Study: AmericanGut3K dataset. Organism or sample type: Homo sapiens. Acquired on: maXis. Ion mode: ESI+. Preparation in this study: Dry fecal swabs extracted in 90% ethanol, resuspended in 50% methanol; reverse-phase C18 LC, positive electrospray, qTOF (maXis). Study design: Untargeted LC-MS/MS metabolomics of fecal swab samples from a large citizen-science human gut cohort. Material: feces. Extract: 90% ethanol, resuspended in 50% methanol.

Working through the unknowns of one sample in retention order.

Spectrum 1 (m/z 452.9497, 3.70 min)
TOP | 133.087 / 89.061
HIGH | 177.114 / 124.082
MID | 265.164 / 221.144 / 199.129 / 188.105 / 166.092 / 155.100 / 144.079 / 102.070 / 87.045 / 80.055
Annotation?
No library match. No confident formula. By mass alone: 89.061 C4H9O2+, 87.045 C4H7O2+. Commonly read as 89.061 (polyethylene glycol unit), though other structures fit.

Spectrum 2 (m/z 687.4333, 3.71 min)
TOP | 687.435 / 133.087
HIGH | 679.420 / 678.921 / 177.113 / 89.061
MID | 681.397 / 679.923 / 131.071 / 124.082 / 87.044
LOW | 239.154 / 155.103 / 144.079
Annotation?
Tentative composition C31H63N2O14+. Another ion of the same compound would help confirm this.
Peak assignments: 687.435: C31H63N2O14+ (precursor); 239.154: C16H19N2+; 177.113: C8H17O4+; 131.071: C6H11O3+; 89.061: C4H9O2+; 87.044: C4H7O2+

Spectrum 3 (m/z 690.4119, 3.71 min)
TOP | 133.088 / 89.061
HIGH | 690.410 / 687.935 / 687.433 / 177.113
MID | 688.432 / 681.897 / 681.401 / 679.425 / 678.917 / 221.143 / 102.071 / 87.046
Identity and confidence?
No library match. No confident formula. By mass alone: 89.061 C4H9O2+, 87.046 C4H7O2+. Commonly read as 89.061 (polyethylene glycol unit), though other structures fit.

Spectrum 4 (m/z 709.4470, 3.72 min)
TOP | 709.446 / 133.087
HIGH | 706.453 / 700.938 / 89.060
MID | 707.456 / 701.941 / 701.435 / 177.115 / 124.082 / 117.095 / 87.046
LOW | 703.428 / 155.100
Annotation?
Tentative composition C34H65N2O13+. Another ion of the same compound would help confirm this.

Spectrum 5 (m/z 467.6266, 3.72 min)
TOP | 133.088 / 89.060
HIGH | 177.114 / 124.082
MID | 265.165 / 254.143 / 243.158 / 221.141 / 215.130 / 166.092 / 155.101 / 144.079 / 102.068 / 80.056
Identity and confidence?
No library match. No confident formula. By mass alone: 89.060 C4H9O2+. Commonly read as 89.060 (polyethylene glycol unit), though other structures fit.

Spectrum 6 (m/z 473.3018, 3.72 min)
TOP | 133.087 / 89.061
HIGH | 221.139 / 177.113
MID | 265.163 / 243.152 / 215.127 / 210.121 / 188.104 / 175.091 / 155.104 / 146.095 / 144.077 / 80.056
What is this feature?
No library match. No confident formula. By mass alone: 89.061 C4H9O2+. Commonly read as 89.061 (polyethylene glycol unit), though other structures fit.

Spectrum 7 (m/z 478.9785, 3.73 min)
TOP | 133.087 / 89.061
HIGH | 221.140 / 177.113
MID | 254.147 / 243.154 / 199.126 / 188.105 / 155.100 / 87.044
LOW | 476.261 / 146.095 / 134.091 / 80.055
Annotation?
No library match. No confident formula. By mass alone: 89.061 C4H9O2+, 87.044 C4H7O2+. Commonly read as 89.061 (polyethylene glycol unit), though other structures fit.

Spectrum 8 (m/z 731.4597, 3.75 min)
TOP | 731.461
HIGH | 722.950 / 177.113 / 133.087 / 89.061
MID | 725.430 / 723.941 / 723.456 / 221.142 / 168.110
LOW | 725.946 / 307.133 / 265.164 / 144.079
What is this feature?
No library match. No confident formula. By mass alone: 89.061 C4H9O2+. Commonly read as 89.061 (polyethylene glycol unit), though other structures fit.

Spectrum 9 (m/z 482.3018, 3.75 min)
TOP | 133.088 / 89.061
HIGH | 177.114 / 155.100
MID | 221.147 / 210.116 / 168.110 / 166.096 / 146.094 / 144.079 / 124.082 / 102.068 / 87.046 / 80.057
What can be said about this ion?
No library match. No confident formula. By mass alone: 89.061 C4H9O2+, 87.046 C4H7O2+. Commonly read as 89.061 (polyethylene glycol unit), though other structures fit.

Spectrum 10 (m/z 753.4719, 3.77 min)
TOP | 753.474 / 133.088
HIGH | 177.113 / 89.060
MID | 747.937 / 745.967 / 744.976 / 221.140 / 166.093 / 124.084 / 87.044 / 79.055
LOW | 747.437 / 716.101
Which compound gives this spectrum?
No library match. No confident formula. By mass alone: 89.060 C4H9O2+, 87.044 C4H7O2+, 79.055 C6H7+. Commonly read as 89.060 (polyethylene glycol unit), though other structures fit.

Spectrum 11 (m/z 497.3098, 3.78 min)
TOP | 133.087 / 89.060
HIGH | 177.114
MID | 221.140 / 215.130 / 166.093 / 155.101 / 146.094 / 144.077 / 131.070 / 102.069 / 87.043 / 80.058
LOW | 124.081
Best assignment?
Tentative composition C27H45O8+. A better scan would help confirm this.
Peak assignments: 215.130: C11H19O4+; 131.070: C6H11O3+; 87.043: C4H7O2+

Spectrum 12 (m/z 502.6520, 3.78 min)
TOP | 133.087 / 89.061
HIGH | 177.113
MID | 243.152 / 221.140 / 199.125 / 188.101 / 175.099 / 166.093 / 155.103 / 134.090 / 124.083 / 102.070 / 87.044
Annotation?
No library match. No confident formula. By mass alone: 89.061 C4H9O2+, 87.044 C4H7O2+. Commonly read as 89.061 (polyethylene glycol unit), though other structures fit.

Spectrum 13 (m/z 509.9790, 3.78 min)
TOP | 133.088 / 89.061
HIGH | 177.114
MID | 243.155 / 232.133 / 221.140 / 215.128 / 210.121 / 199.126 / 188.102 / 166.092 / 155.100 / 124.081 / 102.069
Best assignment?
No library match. No confident formula. By mass alone: 89.061 C4H9O2+. Commonly read as 89.061 (polyethylene glycol unit), though other structures fit.

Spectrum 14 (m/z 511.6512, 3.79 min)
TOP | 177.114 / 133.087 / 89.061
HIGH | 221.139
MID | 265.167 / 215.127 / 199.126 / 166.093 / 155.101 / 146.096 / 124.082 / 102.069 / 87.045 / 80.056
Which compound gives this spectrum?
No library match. No confident formula. By mass alone: 89.061 C4H9O2+, 87.045 C4H7O2+. Commonly read as 89.061 (polyethylene glycol unit), though other structures fit.

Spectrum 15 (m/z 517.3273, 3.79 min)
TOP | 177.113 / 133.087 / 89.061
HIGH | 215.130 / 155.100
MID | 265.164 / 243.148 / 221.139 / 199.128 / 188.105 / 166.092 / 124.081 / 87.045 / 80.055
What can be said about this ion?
Tentative composition C27H50O7P+. A better scan would help confirm this.
Peak assignments: 215.130: C11H19O4+; 87.045: C4H7O2+
